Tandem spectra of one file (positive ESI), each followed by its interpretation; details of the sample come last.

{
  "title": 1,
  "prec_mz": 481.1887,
  "data": {"481.189": [100, "precursor"], "479.172": 7, "439.017": 7, "362.983": 5, "348.138": 7, "320.142": 10, "319.184": 6, "319.134": [59, "C12H24NaO8+"], "283.044": 5, "279.106": 8, "278.105": 5, "256.983": 9, "253.180": [5, "C15H25O3+"], "238.070": 7, "213.008": 6, "197.156": 5, "174.054": 5, "147.041": 14, "145.048": [7, "C6H9O4+"], "145.031": 7, "141.089": 8, "123.080": [6, "C8H11O+"]}
}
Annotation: Ion formula probably C18H34NaO13+. Another ion of the same compound would help confirm this. Observed at 1.4 min.

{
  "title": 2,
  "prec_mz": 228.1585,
  "data": {"228.158": [43, "precursor"], "210.154": 10, "205.070": 9, "204.955": 8, "199.043": 9, "193.008": 6, "183.118": 5, "182.115": 24, "128.943": 7, "124.086": 8, "123.081": [7, "C8H11O+"], "115.076": [100, "C6H11O2+"], "112.968": 7, "83.050": [7, "C5H7O+"]}
}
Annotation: Ion formula probably C12H22NO3+. Observed at 1.4 min.

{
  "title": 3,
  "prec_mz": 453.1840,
  "data": {"453.187": [100, "precursor"], "409.195": [3, "C20H29N2O7+"], "396.934": 3, "392.996": 4, "363.989": 3, "338.048": [3, "C14H12NO9+"], "321.044": 3, "286.097": 4, "274.067": 4, "241.132": [3, "C15H17N2O+"], "236.990": 5, "205.145": 4, "205.126": 3, "205.095": [4, "C11H13N2O2+"], "177.049": [3, "C5H9N2O5+"], "168.096": 3, "162.076": 3, "161.067": 3, "160.073": 13, "145.030": 3, "134.095": [3, "C9H12N+"], "97.027": [3, "C5H5O2+"]}
}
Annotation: Ion C21H29N2O9+, likely [M+H]+ of C21H28N2O9; structure open. A better scan would help confirm this. Observed at 1.3 min.
Possible structures for C21H28N2O9 [M+H]+ (probability): CN(C)CCc1c[nH]c2ccc(OC3OC(COC(=O)CC(=O)O)C(O)C(O)C3O)cc12 (in silico), p=10%; CN(C)CCc1c[nH]c2cccc(OC3OC(COC(=O)CC(=O)O)C(O)C(O)C3O)c12 (in silico), p=5%; none of these, p=85%

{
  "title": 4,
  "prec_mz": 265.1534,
  "data": {"265.151": [78, "precursor"], "253.017": 9, "249.908": 12, "248.125": 30, "241.015": 8, "208.104": 11, "198.079": 10, "178.058": 11, "177.054": [100, "C10H9O3+"], "165.109": 9, "159.003": 7, "150.056": 13, "149.058": [10, "C9H9O2+"], "145.031": 26, "117.033": [6, "C8H5O+"], "115.076": [8, "C6H11O2+"], "115.055": [14, "C9H7+"], "113.022": [9, "C5H5O3+"], "105.033": [6, "C7H5O+"], "102.090": [12, "C5H12NO+"], "86.075": 13, "85.026": 6}
}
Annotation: Tentatively Feruloylputrescine, COc1cc(C=CC(=O)NCCCCN)ccc1O (C14H20N2O3, [M+H]+). Observed at 1.5 min.
Possible structures for C14H20N2O3 [M+H]+ (probability): Feruloylputrescine, COc1cc(C=CC(=O)NCCCCN)ccc1O, p=56%; COc1ccc(C=CC(=O)NCCCCN)cc1O, p=24%; none of these, p=20%

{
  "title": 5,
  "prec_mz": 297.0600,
  "data": {"297.064": 14, "265.034": [8, "C12H9O7+"], "253.081": 7, "226.084": 5, "223.121": 8, "205.020": 8, "203.054": 6, "199.028": 7, "145.044": 5, "137.062": 5, "123.041": 6, "123.027": [9, "C3H7O5+"], "106.035": 9, "105.033": [100, "C7H5O+"], "105.013": 4, "97.102": 5, "97.027": [7, "C5H5O2+"], "82.073": 7}
}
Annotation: Ion C13H13O8+, likely [M+H]+ of C13H12O8; structure open. A better scan would help confirm this. Observed at 1.1 min.
Possible structures for C13H12O8 [M+H]+ (probability): 2-(2-benzoyloxy-2-oxoethyl)-2-hydroxybutanedioic acid, O=C(O)CC(O)(CC(=O)OC(=O)c1ccccc1)C(=O)O, p=8%; 2-benzoyloxypropane-1,2,3-tricarboxylic acid, O=C(O)CC(CC(=O)O)(OC(=O)c1ccccc1)C(=O)O, p=5%; none of these, p=87%

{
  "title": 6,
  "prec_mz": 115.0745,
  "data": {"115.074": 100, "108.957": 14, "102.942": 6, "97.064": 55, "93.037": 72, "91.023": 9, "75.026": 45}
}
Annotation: Ion C6H11O2+, likely [M+H]+ of C6H10O2; structure open. Observed at 0.6 min.

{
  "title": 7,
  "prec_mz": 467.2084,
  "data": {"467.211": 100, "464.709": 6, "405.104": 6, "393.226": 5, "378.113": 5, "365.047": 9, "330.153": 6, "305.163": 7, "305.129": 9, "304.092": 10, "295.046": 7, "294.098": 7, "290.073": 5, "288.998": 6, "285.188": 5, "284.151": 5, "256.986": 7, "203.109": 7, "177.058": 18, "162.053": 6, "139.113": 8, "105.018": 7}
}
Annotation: The ion is C18H36NaO12+. Another ion of the same compound would help confirm this. Observed at 1.4 min.

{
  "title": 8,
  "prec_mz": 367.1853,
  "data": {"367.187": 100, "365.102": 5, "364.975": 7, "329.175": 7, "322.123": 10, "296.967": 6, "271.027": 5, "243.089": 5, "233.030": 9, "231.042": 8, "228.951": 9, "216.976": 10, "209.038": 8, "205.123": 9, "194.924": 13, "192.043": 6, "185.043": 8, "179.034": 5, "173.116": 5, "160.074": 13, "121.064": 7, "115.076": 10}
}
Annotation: The ion is C18H27N2O6+. A better scan would help confirm this. Observed at 0.7 min.

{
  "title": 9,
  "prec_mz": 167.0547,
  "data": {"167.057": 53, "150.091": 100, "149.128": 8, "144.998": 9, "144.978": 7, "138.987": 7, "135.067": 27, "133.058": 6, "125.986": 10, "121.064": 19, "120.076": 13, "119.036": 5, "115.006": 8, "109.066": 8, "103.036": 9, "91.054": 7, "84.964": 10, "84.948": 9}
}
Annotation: By mass alone: 109.066 C7H9O+. Formula: undetermined. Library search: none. Observed at 0.3 min.

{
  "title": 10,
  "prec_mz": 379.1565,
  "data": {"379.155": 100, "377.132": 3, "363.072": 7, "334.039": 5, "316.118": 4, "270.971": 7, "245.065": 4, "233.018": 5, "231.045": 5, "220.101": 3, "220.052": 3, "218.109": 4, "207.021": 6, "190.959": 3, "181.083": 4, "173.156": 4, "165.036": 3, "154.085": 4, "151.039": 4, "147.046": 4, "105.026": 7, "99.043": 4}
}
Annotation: The ion is C14H28NaO10+. Another ion of the same compound would help confirm this. Observed at 1.2 min.

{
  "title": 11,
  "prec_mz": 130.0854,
  "data": {"130.086": [100, "precursor"], "126.976": 1, "113.056": 2, "112.075": [3, "C6H10NO+"], "112.049": 1, "104.038": 2, "101.037": 1, "89.061": [1, "C4H9O2+"], "86.095": [1, "C5H12N+"], "84.960": 1, "84.080": [26, "C5H10N+"], "84.046": 8}
}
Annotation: Tentatively Pipecolic acid, O=C(O)C1CCCCN1 (C6H11NO2, [M+H]+). A better scan would help confirm this. Observed at 0.3 min.
Possible structures for C6H11NO2 [M+H]+ (probability): Pipecolic acid, O=C(O)C1CCCCN1, p=57%; none of these, p=43%

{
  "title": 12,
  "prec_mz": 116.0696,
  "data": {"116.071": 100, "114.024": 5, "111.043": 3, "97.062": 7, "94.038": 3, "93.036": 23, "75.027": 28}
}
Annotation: Ion formula probably C5H10NO2+. Observed at 0.4 min.

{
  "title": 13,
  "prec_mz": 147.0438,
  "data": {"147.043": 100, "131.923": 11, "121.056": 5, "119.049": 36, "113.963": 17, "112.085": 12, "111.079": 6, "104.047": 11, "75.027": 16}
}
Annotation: Ion formula probably C9H7O2+. Observed at 1.4 min.

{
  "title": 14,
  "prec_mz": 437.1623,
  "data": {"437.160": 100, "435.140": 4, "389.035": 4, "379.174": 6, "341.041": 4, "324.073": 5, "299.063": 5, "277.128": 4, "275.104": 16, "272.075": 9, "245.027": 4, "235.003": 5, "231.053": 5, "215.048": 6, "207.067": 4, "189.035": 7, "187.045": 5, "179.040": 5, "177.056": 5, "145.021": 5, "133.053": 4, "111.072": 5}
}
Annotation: The ion is C16H30NaO12+. Another ion of the same compound would help confirm this. Observed at 1.3 min.

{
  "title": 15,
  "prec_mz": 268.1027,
  "data": {"268.101": [31, "precursor"], "264.959": 6, "234.998": 4, "218.074": 6, "213.004": 7, "163.074": 6, "163.057": 3, "158.930": 4, "136.061": 100, "118.919": 5, "117.051": 6, "97.100": [5, "C7H13+"]}
}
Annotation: [M+H]+ of C10H13N5O4; a weak lead is Adenosine, Nc1ncnc2c1ncn2C1OC(CO)C(O)C1O or something close to it. A better scan would help confirm this. Observed at 0.6 min.
Possible structures for C10H13N5O4 [M+H]+ (probability): Adenosine, Nc1ncnc2c1ncn2C1OC(CO)C(O)C1O, p=47%; 5-[(6-aminopurin-9-yl)methyl]oxolane-2,3,4-triol, Nc1ncnc2c1ncn2CC1OC(O)C(O)C1O, p=3%; none of these, p=50%

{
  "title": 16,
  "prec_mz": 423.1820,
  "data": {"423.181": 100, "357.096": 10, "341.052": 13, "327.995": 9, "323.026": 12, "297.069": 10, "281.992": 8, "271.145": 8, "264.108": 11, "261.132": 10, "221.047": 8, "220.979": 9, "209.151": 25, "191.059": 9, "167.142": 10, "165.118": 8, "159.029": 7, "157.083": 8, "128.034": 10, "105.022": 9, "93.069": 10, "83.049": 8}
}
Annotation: The ion is C16H32NaO11+. Another ion of the same compound would help confirm this. Observed at 1.3 min.

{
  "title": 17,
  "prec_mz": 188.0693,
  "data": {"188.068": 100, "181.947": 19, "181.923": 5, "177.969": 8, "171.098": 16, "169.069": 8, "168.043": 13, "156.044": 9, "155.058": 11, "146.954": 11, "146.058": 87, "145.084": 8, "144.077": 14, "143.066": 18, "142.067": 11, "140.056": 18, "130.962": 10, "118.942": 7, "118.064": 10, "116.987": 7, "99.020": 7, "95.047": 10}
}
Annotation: The ion is C11H10NO2+. Observed at 1.3 min.

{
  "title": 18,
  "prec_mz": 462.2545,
  "data": {"442.150": 6, "364.994": 5, "320.943": 5, "297.160": 7, "284.178": 14, "283.173": [100, "C12H27O7+"], "266.990": 5, "265.143": 14, "212.994": 5, "206.991": 5, "177.110": [8, "C8H17O4+"], "170.077": 5, "164.982": 6, "163.104": 6, "154.086": [6, "C8H12NO2+"], "147.068": 5, "145.030": 5, "133.082": 16, "121.030": 6, "105.030": 7, "90.064": 5, "89.059": [12, "C4H9O2+"]}
}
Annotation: Ion C18H40NO12+, likely [M+NH4]+ of C18H36O12; structure open. A better scan would help confirm this. Observed at 1.4 min.
Possible structures for C18H36O12 [M+NH4]+ (probability): OCCOCCOCCOCCOCCOCCOC1OC(CO)C(O)C(O)C1O (in silico), p=18%; none of these, p=82%

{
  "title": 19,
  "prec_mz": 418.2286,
  "data": {"418.224": [9, "precursor"], "381.087": 5, "301.102": 6, "286.154": 5, "258.089": 5, "258.054": 7, "239.147": [100, "C10H23O6+"], "237.149": [6, "C14H21O3+"], "231.098": 5, "223.128": 4, "216.060": 7, "208.035": 5, "206.132": 5, "204.981": [5, "C2H5O11+"], "196.002": 8, "177.056": 5, "149.059": [5, "C9H9O2+"], "147.041": 9, "133.082": 12, "128.073": 6, "117.027": 7, "89.058": [22, "C4H9O2+"]}
}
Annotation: Ion C16H36NO11+, likely [M+NH4]+ of C16H32O11; structure open. A better scan would help confirm this. Observed at 1.3 min.
Possible structures for C16H32O11 [M+NH4]+ (probability): OCCOCCOCCOCCOCCOC1OC(CO)C(O)C(O)C1O (in silico), p=18%; none of these, p=82%

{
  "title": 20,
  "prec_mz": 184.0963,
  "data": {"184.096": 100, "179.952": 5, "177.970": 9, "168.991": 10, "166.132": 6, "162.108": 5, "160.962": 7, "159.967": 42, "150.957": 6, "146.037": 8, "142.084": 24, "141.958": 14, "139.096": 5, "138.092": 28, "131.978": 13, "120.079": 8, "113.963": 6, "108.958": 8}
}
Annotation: Ion formula probably C9H14NO3+. Observed at 1.4 min.

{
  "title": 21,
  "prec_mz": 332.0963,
  "data": {"297.057": [27, "C13H13O8+"], "279.092": 6, "279.051": [11, "C13H11O7+"], "269.077": 7, "259.023": 7, "251.053": [9, "C12H11O6+"], "237.072": 9, "212.080": 9, "211.039": 9, "199.103": 6, "193.027": 10, "171.082": 6, "169.077": 8, "157.056": 6, "150.061": 6, "147.042": 8, "147.026": 17, "131.020": 6, "129.010": 11, "121.026": 7, "106.037": 12, "105.034": [100, "C7H5O+"]}
}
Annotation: Ion C13H18NO9+, likely [M+NH4]+ of C13H14O9; structure open. A better scan would help confirm this. Observed at 1.2 min.
Possible structures for C13H14O9 [M+NH4]+ (probability): 2-benzoyloxy-3,4,5-trihydroxyhexanedioic acid, O=C(OC(C(=O)O)C(O)C(O)C(O)C(=O)O)c1ccccc1, p=45%; O=C(OC(C(O)C(=O)O)C(O)C(O)C(=O)O)c1ccccc1 (in silico), p=4%; none of these, p=51%

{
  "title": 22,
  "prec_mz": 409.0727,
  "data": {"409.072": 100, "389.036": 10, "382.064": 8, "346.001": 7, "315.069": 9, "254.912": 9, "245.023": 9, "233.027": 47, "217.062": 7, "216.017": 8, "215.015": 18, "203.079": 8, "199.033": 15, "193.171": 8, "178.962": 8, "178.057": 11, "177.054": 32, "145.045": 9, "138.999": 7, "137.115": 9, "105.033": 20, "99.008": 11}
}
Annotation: The ion is C16H18NaO11+. A better scan would help confirm this. Observed at 1.3 min.

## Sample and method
Organism: Citrus sinensis
Instrument: maXis 4G
Material: leaf
Extract: ethanol (100%)
Project: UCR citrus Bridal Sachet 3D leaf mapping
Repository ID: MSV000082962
